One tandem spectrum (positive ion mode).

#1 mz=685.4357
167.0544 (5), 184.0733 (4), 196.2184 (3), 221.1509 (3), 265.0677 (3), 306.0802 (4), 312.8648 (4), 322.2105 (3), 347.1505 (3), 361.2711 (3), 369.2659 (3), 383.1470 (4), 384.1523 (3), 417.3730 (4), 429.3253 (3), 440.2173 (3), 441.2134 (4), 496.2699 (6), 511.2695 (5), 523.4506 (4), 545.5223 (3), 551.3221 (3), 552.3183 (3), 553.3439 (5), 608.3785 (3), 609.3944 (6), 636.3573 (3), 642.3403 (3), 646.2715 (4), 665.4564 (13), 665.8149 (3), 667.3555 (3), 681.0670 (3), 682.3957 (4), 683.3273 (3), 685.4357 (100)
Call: The ion is C42H63NaO4P+. This ion alone may not settle the call. tR 601 s.

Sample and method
MS platform: maXis
Sample metadata: run type: pooled QC
Title: CalTech murine model autism study
